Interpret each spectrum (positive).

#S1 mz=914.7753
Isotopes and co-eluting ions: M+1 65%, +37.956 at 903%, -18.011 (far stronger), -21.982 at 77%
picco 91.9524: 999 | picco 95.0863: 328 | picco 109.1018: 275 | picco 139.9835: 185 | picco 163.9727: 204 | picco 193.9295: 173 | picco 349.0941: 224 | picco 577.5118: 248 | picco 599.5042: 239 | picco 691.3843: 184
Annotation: Tentative composition C55H105NNaO7+. This ion alone may not settle the call. RT = 19.5 min CE 27.5.

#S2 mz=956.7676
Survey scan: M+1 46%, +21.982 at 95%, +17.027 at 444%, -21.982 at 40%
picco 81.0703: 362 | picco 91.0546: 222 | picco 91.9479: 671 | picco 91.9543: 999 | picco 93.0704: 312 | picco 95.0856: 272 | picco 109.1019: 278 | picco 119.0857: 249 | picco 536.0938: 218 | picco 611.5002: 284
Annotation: Low-mass fragments fit 119.0857 C9H11+, 109.1019 C8H13+, 95.0856 C7H11+, 93.0704 C7H9+, 91.0546 C7H7+, 81.0703 C6H9+. Commonly read as 91.0546 (benzyl or tropylium), though other structures fit. RT = 19.6 min CE 27.5.

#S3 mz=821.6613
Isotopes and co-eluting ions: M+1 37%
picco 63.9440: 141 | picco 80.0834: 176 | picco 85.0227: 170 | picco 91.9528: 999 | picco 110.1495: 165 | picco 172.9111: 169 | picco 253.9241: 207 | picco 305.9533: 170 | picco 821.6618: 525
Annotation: Tentative composition C51H90NaO6+. This scan alone may not settle the call. Some main peaks are unassigned, so the spectrum may be mixed. RT = 19.5 min CE 27.5.

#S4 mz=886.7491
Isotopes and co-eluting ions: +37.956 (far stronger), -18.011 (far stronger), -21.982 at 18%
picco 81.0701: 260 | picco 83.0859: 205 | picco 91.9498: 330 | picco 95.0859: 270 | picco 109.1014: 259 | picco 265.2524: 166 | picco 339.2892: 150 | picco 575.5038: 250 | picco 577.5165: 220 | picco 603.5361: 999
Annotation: Tentative composition C55H100NO7+. RT = 19.5 min CE 27.5.
Peak formulas, by exact mass: 81.0701: C6H9+ | 83.0859: C6H11+ | 95.0859: C7H11+ | 109.1014: C8H13+ | 265.2524: C18H33O+ | 339.2892: C21H39O3+ | 575.5038: C37H67O4+ | 603.5361: C39H71O4+

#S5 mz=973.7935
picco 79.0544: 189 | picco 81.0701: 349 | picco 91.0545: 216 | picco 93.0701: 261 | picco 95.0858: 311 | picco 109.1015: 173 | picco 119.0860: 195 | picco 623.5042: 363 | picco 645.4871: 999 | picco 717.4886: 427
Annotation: Low-mass fragments fit 119.0860 C9H11+, 109.1015 C8H13+, 95.0858 C7H11+, 93.0701 C7H9+, 91.0545 C7H7+, 81.0701 C6H9+, 79.0544 C6H7+. Commonly read as 91.0545 (benzyl or tropylium), though other structures fit. The spectrum may be mixed. RT = 19.6 min CE 27.5.

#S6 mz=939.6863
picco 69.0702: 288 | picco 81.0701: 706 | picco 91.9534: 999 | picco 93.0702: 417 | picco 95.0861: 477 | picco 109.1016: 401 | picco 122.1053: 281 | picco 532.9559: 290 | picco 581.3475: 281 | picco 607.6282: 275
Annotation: Tentative composition C59H96KO6+. This ion alone may not settle the call. The spectrum may be mixed. RT = 19.6 min CE 27.5.

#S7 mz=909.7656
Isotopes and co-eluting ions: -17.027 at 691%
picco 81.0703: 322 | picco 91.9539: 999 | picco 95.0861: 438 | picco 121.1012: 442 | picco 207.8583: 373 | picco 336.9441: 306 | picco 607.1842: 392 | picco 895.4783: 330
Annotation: Tentative composition C57H101N2O6+. This ion alone may not settle the call. Some main peaks are unassigned, so the spectrum may be mixed. RT = 19.5 min CE 27.5.

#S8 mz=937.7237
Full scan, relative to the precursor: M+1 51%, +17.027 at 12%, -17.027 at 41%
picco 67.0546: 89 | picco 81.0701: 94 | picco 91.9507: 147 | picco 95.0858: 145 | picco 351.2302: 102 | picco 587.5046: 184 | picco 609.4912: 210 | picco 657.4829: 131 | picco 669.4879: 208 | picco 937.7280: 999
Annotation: Tentative composition C60H98NaO6+. RT = 19.6 min CE 27.5.
Peak formulas, by exact mass: 67.0546: C5H7+ | 81.0701: C6H9+ | 95.0858: C7H11+ | 351.2302: C22H32NaO2+ | 657.4829: C42H66NaO4+ | 937.7280: C60H98NaO6+ (precursor)

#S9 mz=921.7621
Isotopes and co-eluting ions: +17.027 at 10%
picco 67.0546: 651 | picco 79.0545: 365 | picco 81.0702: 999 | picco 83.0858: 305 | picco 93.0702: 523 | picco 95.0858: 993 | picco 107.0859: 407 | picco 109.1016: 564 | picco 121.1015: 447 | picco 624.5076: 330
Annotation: Low-mass fragments fit 121.1015 C9H13+, 109.1016 C8H13+, 107.0859 C8H11+, 95.0858 C7H11+, 93.0702 C7H9+, 83.0858 C6H11+, 81.0702 C6H9+, 79.0545 C6H7+, 67.0546 C5H7+. RT = 19.4 min CE 27.5.

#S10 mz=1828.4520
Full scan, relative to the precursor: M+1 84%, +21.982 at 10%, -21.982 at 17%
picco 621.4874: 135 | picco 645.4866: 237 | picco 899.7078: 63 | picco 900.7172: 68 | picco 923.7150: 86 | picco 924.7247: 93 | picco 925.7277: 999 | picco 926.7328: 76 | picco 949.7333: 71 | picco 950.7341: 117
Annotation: Tentative composition C118H196NaO12+. This ion alone may not settle the call. Some main peaks are unassigned, so the spectrum may be mixed. RT = 19.6 min CE 27.5.

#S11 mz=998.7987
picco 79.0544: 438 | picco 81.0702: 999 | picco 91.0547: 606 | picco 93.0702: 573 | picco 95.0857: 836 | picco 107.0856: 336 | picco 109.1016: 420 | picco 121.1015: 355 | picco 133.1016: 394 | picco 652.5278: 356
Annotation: Low-mass fragments fit 133.1016 C10H13+, 121.1015 C9H13+, 109.1016 C8H13+, 107.0856 C8H11+, 95.0857 C7H11+, 93.0702 C7H9+, 91.0547 C7H7+, 81.0702 C6H9+, 79.0544 C6H7+. Commonly read as 91.0547 (benzyl or tropylium), though other structures fit. RT = 19.5 min CE 27.5.

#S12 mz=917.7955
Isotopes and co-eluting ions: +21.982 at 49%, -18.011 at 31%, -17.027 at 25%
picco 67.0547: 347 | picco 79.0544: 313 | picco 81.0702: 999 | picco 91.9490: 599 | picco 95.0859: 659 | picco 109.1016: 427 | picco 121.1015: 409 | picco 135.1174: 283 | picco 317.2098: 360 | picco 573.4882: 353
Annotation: Tentative composition C57H106NO7+. RT = 19.4 min CE 27.5.

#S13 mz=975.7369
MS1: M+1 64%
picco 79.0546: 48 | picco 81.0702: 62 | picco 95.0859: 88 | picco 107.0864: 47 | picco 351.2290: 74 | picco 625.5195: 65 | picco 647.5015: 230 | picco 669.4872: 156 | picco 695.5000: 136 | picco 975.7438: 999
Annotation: Tentative composition C63H100NaO6+. RT = 19.5 min CE 27.5.
Peak formulas, by exact mass: 79.0546: C6H7+ | 81.0702: C6H9+ | 95.0859: C7H11+ | 107.0864: C8H11+ | 351.2290: C22H32NaO2+ | 695.5000: C45H68NaO4+ | 975.7438: C63H100NaO6+ (precursor)

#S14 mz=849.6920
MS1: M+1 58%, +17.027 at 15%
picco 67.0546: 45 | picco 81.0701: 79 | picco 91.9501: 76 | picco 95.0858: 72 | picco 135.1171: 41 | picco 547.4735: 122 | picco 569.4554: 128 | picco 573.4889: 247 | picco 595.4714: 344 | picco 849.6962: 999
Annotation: Tentative composition C53H94NaO6+. RT = 19.6 min CE 27.5.
Peak formulas, by exact mass: 67.0546: C5H7+ | 81.0701: C6H9+ | 95.0858: C7H11+ | 135.1171: C10H15+ | 849.6962: C53H94NaO6+ (precursor)

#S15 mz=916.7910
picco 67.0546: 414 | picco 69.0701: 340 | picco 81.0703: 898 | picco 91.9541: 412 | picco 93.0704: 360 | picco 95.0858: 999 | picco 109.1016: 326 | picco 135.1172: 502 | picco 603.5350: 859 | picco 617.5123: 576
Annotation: Tentative composition C57H106NO7+. The spectrum may be mixed. RT = 19.4 min CE 27.5.
Peak formulas, by exact mass: 67.0546: C5H7+ | 69.0701: C5H9+ | 81.0703: C6H9+ | 93.0704: C7H9+ | 95.0858: C7H11+ | 109.1016: C8H13+ | 135.1172: C10H15+ | 603.5350: C39H71O4+ | 617.5123: C39H69O5+

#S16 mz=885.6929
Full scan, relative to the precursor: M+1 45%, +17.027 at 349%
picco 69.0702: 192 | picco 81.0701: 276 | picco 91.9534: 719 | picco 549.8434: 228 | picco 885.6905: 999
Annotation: Tentative composition C56H94NaO6+. This ion alone may not settle the call. RT = 19.5 min CE 27.5.

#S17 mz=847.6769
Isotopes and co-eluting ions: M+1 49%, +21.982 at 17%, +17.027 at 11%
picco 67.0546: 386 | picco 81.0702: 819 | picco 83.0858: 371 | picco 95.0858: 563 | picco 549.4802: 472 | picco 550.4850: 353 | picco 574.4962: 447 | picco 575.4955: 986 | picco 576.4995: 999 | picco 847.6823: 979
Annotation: The ion is C53H92NaO6+. This scan alone may not settle the call. Confidence 0.95. RT = 19.6 min CE 27.5.
Peak formulas, by exact mass: 67.0546: C5H7+ | 81.0702: C6H9+ | 83.0858: C6H11+ | 95.0858: C7H11+ | 847.6823: C53H92NaO6+ (precursor)

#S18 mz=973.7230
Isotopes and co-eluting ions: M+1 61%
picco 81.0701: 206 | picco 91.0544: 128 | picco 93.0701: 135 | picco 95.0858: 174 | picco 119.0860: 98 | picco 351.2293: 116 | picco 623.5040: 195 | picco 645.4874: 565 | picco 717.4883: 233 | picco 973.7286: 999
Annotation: Tentative composition C63H98NaO6+. RT = 19.6 min CE 27.5.
Peak formulas, by exact mass: 81.0701: C6H9+ | 91.0544: C7H7+ | 93.0701: C7H9+ | 95.0858: C7H11+ | 119.0860: C9H11+ | 351.2293: C22H32NaO2+ | 717.4883: C47H66NaO4+ | 973.7286: C63H98NaO6+ (precursor)

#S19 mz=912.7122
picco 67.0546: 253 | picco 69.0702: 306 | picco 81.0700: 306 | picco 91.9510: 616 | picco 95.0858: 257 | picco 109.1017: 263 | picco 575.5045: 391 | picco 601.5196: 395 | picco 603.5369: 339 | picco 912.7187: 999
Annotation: Low-mass fragments fit 109.1017 C8H13+, 95.0858 C7H11+, 81.0700 C6H9+, 69.0702 C5H9+, 67.0546 C5H7+. The spectrum may be mixed. RT = 19.5 min CE 27.5.

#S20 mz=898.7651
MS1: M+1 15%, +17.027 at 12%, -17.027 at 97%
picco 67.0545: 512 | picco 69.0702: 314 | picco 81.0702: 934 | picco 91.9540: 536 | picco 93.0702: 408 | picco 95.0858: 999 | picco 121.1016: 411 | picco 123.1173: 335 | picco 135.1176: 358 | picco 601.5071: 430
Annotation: Low-mass fragments fit 135.1176 C10H15+, 123.1173 C9H15+, 121.1016 C9H13+, 95.0858 C7H11+, 93.0702 C7H9+, 81.0702 C6H9+, 69.0702 C5H9+, 67.0545 C5H7+. RT = 19.5 min CE 27.5.

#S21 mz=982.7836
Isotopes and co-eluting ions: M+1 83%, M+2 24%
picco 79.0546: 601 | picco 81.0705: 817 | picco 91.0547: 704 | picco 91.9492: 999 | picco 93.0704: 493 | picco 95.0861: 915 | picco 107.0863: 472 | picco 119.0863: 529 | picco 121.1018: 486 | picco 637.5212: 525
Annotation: The ion is C64H104NO6+. This scan alone may not settle the call. Confidence 0.98. RT = 19.4 min CE 27.5.
Peak formulas, by exact mass: 79.0546: C6H7+ | 81.0705: C6H9+ | 91.0547: C7H7+ | 93.0704: C7H9+ | 95.0861: C7H11+ | 107.0863: C8H11+ | 119.0863: C9H11+ | 121.1018: C9H13+ | 637.5212: C42H69O4+

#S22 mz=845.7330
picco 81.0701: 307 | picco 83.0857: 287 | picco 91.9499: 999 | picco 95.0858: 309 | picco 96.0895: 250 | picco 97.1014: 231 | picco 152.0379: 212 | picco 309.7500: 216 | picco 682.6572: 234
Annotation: Low-mass fragments fit 97.1014 C7H13+, 95.0858 C7H11+, 83.0857 C6H11+, 81.0701 C6H9+. RT = 19.5 min CE 27.5.

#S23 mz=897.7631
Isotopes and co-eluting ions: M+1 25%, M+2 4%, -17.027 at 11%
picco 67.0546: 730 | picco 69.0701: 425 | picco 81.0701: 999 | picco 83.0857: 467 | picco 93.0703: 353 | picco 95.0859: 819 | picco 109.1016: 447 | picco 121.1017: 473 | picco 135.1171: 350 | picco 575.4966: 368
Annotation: Low-mass fragments fit 135.1171 C10H15+, 121.1017 C9H13+, 109.1016 C8H13+, 95.0859 C7H11+, 93.0703 C7H9+, 83.0857 C6H11+, 81.0701 C6H9+, 69.0701 C5H9+, 67.0546 C5H7+. RT = 19.6 min CE 27.5.

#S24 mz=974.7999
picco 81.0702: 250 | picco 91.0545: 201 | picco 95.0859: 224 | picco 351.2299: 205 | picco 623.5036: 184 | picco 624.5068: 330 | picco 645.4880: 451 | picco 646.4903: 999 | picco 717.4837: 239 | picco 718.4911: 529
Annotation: Low-mass fragments fit 95.0859 C7H11+, 91.0545 C7H7+, 81.0702 C6H9+. Commonly read as 91.0545 (benzyl or tropylium), though other structures fit. The spectrum may be mixed. RT = 19.5 min CE 27.5.

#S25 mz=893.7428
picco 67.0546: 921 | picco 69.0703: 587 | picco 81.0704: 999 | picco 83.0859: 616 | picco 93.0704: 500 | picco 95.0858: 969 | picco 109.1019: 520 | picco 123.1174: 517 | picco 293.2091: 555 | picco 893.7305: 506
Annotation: Tentative composition C57H98NO6+. RT = 19.6 min CE 27.5.

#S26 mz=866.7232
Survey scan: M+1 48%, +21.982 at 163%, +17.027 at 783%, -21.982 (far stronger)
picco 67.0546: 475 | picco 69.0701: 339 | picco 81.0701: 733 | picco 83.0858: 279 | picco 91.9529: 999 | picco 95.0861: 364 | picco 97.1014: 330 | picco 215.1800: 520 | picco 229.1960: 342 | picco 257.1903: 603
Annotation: The ion is C53H97NNaO6+. This ion alone may not settle the call. Confidence 0.98. RT = 19.6 min CE 27.5.
Peak formulas, by exact mass: 67.0546: C5H7+ | 69.0701: C5H9+ | 81.0701: C6H9+ | 83.0858: C6H11+ | 95.0861: C7H11+ | 97.1014: C7H13+ | 215.1800: C16H23+ | 229.1960: C17H25+

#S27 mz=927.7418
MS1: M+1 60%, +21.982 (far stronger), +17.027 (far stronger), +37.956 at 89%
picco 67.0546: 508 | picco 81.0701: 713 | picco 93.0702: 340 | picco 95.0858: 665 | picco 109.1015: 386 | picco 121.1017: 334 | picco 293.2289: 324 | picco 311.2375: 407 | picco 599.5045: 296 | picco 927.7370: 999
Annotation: Low-mass fragments fit 121.1017 C9H13+, 109.1015 C8H13+, 95.0858 C7H11+, 93.0702 C7H9+, 81.0701 C6H9+, 67.0546 C5H7+. RT = 19.5 min CE 27.5.

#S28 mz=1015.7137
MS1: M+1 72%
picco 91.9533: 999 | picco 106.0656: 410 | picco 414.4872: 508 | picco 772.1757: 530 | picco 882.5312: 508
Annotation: Tentative composition C65H100KO6+. This ion alone may not settle the call. Some main peaks are unassigned, so the spectrum may be mixed. RT = 19.5 min CE 27.5.

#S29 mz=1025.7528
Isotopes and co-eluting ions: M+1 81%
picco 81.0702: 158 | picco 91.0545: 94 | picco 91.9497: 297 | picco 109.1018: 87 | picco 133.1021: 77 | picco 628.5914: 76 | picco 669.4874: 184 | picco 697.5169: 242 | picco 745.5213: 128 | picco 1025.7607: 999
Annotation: The ion is C67H102NaO6+. This ion alone may not settle the call. Confidence 0.92. RT = 19.4 min CE 27.5.
Peak formulas, by exact mass: 81.0702: C6H9+ | 91.0545: C7H7+ | 109.1018: C8H13+ | 133.1021: C10H13+ | 1025.7607: C67H102NaO6+ (precursor)

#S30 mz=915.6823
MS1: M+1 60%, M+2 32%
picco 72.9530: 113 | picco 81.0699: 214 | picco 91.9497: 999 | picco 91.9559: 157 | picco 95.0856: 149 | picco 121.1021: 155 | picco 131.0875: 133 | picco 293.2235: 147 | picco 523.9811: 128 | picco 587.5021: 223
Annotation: Tentative composition C57H96KO6+. This ion alone may not settle the call. Some main peaks are unassigned, so the spectrum may be mixed. RT = 19.6 min CE 27.5.

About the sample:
Organism: Mus musculus
MS platform: Thermo Q Exactive Orbitrap
Medium: control diet
Material: blood plasma
Treatment: vehicle
Sample: sample source: Plasma; chromatography: Reversed phase; Thermo Acclaim C30 (150 x 2.1mm,3um); diet: ctrl
Title: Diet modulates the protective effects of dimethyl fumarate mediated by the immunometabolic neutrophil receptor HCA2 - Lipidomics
